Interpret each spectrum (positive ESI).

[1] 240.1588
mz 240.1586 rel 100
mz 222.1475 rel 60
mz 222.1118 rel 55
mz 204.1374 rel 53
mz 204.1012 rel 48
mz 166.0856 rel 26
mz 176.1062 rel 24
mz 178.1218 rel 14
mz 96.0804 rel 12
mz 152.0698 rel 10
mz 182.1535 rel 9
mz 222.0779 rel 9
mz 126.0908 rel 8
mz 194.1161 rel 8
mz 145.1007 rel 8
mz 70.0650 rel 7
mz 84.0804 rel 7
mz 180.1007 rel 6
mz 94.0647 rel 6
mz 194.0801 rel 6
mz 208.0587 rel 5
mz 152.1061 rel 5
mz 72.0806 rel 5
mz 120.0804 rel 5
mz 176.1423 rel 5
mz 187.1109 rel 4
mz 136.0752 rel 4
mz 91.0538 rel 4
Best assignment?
Likely formula C13H21NO3 ([M+H]+, ion C13H22NO3+). Confidence 0.80. Retention 3.2 min.
Fragment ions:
70.0650 C4H8N+
72.0806 C4H10N+
84.0804 C5H10N+
91.0538 C7H7+
94.0647 C6H8N+
96.0804 C6H10N+
120.0804 C8H10N+
126.0908 C7H12NO+
136.0752 C8H10NO+
145.1007 C11H13+ (C2H9NO3 lost)
152.0698 C8H10NO2+ (C5H12O lost)
152.1061 C9H14NO+ (C4H8O2 lost)
166.0856 C9H12NO2+ (C4H10O lost)
176.1062 C11H14NO+ (C2H8O2 lost)
176.1423 C12H18N+ (CH2O2 + H2O lost)
178.1218 C11H16NO+ (C2H6O2 lost)
180.1007 C10H14NO2+ (C3H8O lost)
182.1535 C11H20NO+ (C2H2O2 lost)
187.1109 C13H15O+ (2 H2O + NH3 lost)
194.1161 C11H16NO2+ (C2H6O lost)
204.1374 C13H18NO+ (2 H2O lost)
222.1475 C13H20NO2+ (H2O lost)
240.1586 precursor

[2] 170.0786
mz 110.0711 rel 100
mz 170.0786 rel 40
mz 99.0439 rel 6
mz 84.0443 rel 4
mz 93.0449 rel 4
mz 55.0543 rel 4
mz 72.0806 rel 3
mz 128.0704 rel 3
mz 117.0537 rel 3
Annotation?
Small ions: 110.0711 C5H8N3+. No formula scored well. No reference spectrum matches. Retention 1.1 min.

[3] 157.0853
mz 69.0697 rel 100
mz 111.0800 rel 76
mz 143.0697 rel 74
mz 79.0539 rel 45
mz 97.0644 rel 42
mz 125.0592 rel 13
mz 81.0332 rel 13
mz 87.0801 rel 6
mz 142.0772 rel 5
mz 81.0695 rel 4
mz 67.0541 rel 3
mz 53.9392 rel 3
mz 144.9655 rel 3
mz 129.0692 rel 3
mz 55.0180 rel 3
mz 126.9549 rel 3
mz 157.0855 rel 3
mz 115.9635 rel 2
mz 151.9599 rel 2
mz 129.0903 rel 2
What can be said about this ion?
Likely formula C8H12O3 ([M+H]+, ion C8H13O3+). Confidence 0.70. Retention 5.7 min.
Fragment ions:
69.0697 C5H9+ (C3H4O3 lost)
79.0539 C6H7+ (C2H6O3 lost)
81.0332 C5H5O+ (C3H8O2 lost)
81.0695 C6H9+ (C2H4O3 lost)
87.0801 C5H11O+ (C3H2O2 lost)
97.0644 C6H9O+ (C2H4O2 lost)
111.0800 C7H11O+ (CH2O2 lost)
125.0592 C7H9O2+ (CH4O lost)
143.0697 C7H11O3+ (CH2 lost)
157.0855 precursor

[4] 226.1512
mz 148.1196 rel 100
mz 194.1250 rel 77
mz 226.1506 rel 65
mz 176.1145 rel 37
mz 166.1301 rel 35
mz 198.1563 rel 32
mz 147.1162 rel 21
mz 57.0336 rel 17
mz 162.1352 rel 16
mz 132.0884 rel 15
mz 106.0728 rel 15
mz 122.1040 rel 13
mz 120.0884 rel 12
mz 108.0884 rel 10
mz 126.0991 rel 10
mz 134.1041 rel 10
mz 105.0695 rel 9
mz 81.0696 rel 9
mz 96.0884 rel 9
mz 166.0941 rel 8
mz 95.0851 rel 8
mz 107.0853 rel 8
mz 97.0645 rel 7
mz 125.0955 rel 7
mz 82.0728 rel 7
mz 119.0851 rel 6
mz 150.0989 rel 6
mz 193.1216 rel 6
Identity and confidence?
Composition C13H21O3+; not identified further. What was isolated is the M+1 isotope of that ion. Retention 8.8 min.

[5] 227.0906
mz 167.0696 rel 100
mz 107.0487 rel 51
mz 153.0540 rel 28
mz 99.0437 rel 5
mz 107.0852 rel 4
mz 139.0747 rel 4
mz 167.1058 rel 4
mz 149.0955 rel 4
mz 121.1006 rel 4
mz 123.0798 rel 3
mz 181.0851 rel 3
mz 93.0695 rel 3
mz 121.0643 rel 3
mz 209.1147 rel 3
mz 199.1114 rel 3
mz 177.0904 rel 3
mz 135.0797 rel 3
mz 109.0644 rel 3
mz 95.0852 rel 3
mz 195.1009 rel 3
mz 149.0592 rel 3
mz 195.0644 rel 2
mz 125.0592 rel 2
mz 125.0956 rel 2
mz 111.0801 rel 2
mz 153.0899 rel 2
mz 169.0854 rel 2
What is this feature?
Likely formula C11H14O5 ([M+H]+, ion C11H15O5+). Confidence 0.90. Retention 5.9 min.
Fragment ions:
99.0437 C5H7O2+
107.0487 C7H7O+
107.0852 C8H11+
139.0747 C8H11O2+ (C3H4O3 lost)
153.0540 C8H9O3+ (C3H6O2 lost)
167.0696 C9H11O3+ (C2H4O2 lost)

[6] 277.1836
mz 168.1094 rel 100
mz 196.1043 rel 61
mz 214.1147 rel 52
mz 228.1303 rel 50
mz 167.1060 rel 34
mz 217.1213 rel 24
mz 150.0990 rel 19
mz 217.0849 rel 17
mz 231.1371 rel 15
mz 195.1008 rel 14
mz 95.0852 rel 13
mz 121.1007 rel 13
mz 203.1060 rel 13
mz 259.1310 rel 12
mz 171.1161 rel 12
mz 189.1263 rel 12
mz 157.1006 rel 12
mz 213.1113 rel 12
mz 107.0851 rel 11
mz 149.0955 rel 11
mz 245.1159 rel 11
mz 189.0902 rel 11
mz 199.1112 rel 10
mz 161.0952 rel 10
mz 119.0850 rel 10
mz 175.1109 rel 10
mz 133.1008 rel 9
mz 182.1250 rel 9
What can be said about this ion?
Composition C13H26NO5+; not identified further. What was isolated is the M+1 isotope of that ion. Retention 8.7 min.

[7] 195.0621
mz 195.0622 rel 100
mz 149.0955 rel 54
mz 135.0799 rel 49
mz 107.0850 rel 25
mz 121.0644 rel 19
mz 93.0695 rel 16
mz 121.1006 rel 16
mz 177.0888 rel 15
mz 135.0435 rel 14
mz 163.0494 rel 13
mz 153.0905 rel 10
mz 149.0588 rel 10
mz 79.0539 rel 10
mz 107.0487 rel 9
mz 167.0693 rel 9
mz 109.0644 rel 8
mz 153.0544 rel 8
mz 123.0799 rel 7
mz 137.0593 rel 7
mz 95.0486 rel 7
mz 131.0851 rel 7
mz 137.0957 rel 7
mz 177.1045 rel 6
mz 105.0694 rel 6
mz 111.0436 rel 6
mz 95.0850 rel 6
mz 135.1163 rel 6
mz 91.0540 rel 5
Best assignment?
Composition C8H12NaO4+; not identified further. This ion alone may not settle the call. Retention 4.5 min.

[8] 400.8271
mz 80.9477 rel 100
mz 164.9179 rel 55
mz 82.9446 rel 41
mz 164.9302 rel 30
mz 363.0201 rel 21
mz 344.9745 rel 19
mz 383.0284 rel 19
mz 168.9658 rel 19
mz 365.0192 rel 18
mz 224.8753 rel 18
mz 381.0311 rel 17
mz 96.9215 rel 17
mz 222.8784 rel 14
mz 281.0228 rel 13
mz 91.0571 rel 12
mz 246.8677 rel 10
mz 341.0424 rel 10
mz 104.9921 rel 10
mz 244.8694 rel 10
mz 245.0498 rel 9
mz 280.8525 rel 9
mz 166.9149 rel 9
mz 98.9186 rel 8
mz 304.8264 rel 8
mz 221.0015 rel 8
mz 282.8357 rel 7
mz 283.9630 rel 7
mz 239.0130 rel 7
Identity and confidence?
Likely inorganic or metal-containing ion. Confidence 0.65. Retention 1.2 min.

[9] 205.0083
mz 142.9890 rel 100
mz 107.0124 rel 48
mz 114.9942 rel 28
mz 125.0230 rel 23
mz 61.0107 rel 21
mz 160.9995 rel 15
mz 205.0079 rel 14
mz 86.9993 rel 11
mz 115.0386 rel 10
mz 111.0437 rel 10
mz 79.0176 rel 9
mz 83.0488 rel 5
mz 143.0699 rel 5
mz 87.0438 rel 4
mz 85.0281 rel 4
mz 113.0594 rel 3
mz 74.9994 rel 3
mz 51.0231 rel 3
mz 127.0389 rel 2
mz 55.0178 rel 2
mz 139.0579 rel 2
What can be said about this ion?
Probably not a sample metabolite as such: calcium adduct ion, CaC5H11NO3S+. Confidence 0.60. Retention 2.2 min.

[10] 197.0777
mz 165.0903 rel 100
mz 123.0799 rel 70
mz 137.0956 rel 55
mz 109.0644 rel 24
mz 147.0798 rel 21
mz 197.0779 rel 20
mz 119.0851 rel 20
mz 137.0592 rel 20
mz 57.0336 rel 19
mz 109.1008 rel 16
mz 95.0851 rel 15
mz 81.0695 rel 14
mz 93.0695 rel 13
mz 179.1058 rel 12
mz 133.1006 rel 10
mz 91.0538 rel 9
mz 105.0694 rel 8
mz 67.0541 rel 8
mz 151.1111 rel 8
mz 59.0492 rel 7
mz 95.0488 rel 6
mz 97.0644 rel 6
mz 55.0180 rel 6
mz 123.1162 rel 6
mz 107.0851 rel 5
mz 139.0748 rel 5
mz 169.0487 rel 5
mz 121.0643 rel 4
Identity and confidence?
Tentative composition C8H14NaO4+. A better scan would help confirm this. Retention 6.7 min.

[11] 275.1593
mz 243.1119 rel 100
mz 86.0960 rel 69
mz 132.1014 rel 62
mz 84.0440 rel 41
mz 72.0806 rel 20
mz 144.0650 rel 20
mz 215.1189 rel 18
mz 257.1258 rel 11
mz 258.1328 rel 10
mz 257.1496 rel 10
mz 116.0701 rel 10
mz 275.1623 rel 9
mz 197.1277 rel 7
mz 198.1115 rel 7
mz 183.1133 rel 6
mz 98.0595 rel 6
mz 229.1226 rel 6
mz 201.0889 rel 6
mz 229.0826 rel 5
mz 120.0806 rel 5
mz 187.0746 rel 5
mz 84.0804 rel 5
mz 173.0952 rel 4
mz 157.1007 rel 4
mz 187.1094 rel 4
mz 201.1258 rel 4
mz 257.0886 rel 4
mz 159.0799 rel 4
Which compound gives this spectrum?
Likely formula C12H22N2O5 ([M+H]+, ion C12H23N2O5+). Likely class: Carboxylic acids and derivatives. Confidence 0.98. Retention 4.1 min.
Possible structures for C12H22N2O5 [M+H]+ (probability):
10% COC(=O)C(N)CCC(=O)NC(CC(C)C)C(=O)O (in silico)
90% none of these
Fragment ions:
72.0806 C4H10N+
84.0440 C4H6NO+
84.0804 C5H10N+
86.0960 C5H12N+
98.0595 C5H8NO+
116.0701 C5H10NO2+
120.0806 C8H10N+
132.1014 C6H14NO2+
144.0650 C6H10NO3+
183.1133 C9H15N2O2+ (C3H8O3 lost)
197.1277 C10H17N2O2+ (C2H6O3 lost)
198.1115 C10H16NO3+ (C2H7NO2 lost)
257.1258 C12H19NO5+•
257.1496 C12H21N2O4+ (H2O lost)
258.1328 C12H20NO5+ (NH3 lost)
275.1623 precursor

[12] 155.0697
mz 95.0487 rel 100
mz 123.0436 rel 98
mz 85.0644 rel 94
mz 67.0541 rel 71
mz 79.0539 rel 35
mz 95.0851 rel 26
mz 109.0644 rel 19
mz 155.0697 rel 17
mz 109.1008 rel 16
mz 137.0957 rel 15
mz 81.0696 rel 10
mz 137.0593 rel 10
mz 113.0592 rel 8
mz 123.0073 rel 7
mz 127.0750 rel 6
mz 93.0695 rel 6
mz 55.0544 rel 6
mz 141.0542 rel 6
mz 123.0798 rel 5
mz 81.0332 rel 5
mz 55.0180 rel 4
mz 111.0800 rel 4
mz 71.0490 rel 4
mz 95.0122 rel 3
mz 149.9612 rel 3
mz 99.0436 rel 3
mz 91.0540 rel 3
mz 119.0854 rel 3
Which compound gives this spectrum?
Tentative composition C8H11O3+. A better scan would help confirm this. Confidence 0.55. Retention 4.5 min.
Fragment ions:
55.0180 C3H3O+
55.0544 C4H7+
67.0541 C5H7+ (C3H4O3 lost)
79.0539 C6H7+ (C2H4O3 lost)
81.0332 C5H5O+ (C3H6O2 lost)
81.0696 C6H9+ (C2H2O3 lost)
85.0644 C5H9O+ (C3H2O2 lost)
93.0695 C7H9+ (CH2O3 lost)
95.0487 C6H7O+ (C2H4O2 lost)
109.0644 C7H9O+ (CH2O2 lost)
113.0592 C6H9O2+ (C2H2O lost)
123.0436 C7H7O2+ (CH4O lost)
127.0750 C7H11O2+ (CO lost)
137.0593 C8H9O2+ (H2O lost)
141.0542 C7H9O3+ (CH2 lost)
155.0697 precursor

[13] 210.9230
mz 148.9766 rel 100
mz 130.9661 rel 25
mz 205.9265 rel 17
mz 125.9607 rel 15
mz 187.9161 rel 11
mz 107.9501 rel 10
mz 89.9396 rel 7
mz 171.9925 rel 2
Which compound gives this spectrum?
Likely inorganic or metal-containing ion. Confidence 0.80. Retention 1.5 min.

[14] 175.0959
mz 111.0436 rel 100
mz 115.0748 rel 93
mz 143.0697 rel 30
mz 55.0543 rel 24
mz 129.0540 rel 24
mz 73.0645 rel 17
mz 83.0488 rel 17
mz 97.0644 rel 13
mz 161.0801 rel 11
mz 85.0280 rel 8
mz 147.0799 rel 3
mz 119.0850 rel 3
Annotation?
[M+H]+ of C8H14O4; a weak lead is Dimethyl adipate, COC(=O)CCCCC(=O)OC or something close to it. Likely class: Fatty Acyls. Confidence 0.52. Retention 6.7 min.
Possible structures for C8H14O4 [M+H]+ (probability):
44% Dimethyl adipate, COC(=O)CCCCC(=O)OC
56% none of these
Fragment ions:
55.0543 C4H7+
73.0645 C4H9O+
83.0488 C5H7O+ (C3H8O3 lost)
85.0280 C4H5O2+ (C4H10O2 lost)
97.0644 C6H9O+ (C2H6O3 lost)
111.0436 C6H7O2+ (C2H8O2 lost)
115.0748 C6H11O2+ (C2H4O2 lost)
129.0540 C6H9O3+ (C2H6O lost)
143.0697 C7H11O3+ (CH4O lost)
161.0801 C7H13O4+ (CH2 lost)

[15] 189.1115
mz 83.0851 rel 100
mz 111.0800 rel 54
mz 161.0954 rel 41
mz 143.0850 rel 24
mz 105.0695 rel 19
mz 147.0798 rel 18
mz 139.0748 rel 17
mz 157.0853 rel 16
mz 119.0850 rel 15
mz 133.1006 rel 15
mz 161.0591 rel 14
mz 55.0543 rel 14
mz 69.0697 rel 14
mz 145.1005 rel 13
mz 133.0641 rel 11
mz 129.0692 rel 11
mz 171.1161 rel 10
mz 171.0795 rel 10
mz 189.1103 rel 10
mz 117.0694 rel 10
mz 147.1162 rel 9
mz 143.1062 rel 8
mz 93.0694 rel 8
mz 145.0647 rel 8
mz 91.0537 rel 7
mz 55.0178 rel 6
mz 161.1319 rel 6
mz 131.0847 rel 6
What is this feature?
[M+H]+ of C9H16O4; a weak lead is Azelaic acid, O=C(O)CCCCCCCC(=O)O or something close to it. Confidence 0.53. Retention 6.7 min.
Possible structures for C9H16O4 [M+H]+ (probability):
8% Suberic acid monomethyl ester, COC(=O)CCCCCCC(=O)O
4% Azelaic acid, O=C(O)CCCCCCCC(=O)O
88% none of these
Fragment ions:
55.0178 C3H3O+
55.0543 C4H7+
69.0697 C5H9+
83.0851 C6H11+
91.0537 C7H7+ (C2H10O4 lost)
93.0694 C7H9+ (C2H8O4 lost)
105.0695 C8H9+ (CH8O4 lost)
111.0800 C7H11O+ (C2H6O3 lost)
117.0694 C9H9+ (H8O4 lost)
139.0748 C8H11O2+ (CH6O2 lost)
143.1062 C8H15O2+ (CH2O2 lost)
157.0853 C8H13O3+ (CH4O lost)
189.1103 precursor

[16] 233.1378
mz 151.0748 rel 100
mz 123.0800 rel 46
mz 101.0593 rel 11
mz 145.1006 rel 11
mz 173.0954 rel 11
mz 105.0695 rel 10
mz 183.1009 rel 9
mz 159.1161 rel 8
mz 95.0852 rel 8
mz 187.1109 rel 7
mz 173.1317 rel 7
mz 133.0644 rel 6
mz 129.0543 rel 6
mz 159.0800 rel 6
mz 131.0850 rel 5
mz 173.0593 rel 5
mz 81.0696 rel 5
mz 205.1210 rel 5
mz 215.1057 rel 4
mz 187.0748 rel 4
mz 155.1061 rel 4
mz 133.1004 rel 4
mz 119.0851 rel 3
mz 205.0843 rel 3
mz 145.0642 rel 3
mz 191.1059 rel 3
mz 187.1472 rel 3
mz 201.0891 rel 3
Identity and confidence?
Likely formula C11H20O5 ([M+H]+, ion C11H21O5+). Confidence 0.90. Retention 6.6 min.
Fragment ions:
81.0696 C6H9+
95.0852 C7H11+
101.0593 C5H9O2+
105.0695 C8H9+
123.0800 C8H11O+
129.0543 C6H9O3+
131.0850 C10H11+
133.0644 C9H9O+
151.0748 C9H11O2+ (C2H10O3 lost)
183.1009 C10H15O3+ (CH6O2 lost)

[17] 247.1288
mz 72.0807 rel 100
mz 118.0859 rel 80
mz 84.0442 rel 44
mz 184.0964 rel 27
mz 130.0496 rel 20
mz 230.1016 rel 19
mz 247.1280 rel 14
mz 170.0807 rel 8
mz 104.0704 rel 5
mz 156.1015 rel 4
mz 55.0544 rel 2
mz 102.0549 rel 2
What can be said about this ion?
[M+H]+ of C10H18N2O5, probably gamma-glutamylvaline, CC(C)C(NC(=O)CCC(N)C(=O)O)C(=O)O. Likely class: Carboxylic acids and derivatives. Confidence 0.71. Retention 2.3 min.
Possible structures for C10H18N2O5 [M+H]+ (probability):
71% gamma-glutamylvaline, CC(C)C(NC(=O)CCC(N)C(=O)O)C(=O)O
4% 2-amino-5-[[(1S)-1-carboxybutyl]amino]-5-oxopentanoic acid, CCCC(NC(=O)CCC(N)C(=O)O)C(=O)O
25% none of these
Fragment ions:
72.0807 C4H10N+ valine immonium
84.0442 C4H6NO+
104.0704 C4H10NO2+ (*CCC(N)C(=O)O)
118.0859 C5H12NO2+ (*NC(C(=O)O)C(C)C)
130.0496 C5H8NO3+ (*C(=O)CCC(N)C(=O)O)
156.1015 C8H14NO2+ (C2H5NO3 lost)
170.0807 C8H12NO3+ (C2H7NO2 lost)
184.0964 C9H14NO3+ (CH5NO2 lost)
230.1016 C10H16NO5+ (NH3 lost)
247.1280 precursor

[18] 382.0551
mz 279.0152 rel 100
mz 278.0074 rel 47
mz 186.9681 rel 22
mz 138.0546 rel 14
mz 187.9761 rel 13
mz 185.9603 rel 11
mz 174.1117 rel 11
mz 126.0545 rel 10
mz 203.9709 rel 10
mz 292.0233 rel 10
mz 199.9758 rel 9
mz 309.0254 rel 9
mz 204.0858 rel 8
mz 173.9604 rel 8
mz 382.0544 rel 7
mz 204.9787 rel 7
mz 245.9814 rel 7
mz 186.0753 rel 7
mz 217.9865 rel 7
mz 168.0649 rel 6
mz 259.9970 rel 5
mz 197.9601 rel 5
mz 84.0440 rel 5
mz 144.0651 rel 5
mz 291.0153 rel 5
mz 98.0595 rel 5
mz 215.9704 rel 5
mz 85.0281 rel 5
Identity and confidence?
Probably not a sample metabolite as such: iron adduct ion, FeC12H22O10+. Confidence 0.51. Retention 1.6 min.

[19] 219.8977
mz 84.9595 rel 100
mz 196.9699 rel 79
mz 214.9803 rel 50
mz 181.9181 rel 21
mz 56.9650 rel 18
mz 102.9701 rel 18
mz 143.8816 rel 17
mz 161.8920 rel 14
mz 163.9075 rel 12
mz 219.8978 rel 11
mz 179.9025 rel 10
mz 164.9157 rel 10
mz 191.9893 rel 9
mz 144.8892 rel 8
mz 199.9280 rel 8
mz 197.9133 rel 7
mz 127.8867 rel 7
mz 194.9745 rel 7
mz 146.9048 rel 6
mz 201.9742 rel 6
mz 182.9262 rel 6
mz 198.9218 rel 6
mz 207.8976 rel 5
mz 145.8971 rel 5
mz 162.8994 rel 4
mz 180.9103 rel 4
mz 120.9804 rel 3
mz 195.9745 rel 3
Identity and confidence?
Likely inorganic or metal-containing ion. Confidence 0.80. Retention 1.1 min.

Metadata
Source given for the study: environmental samples
Material: algae extract 15% in marine DOM
Extract: PPL solid-phase extraction
Method: laboratory 16
Project: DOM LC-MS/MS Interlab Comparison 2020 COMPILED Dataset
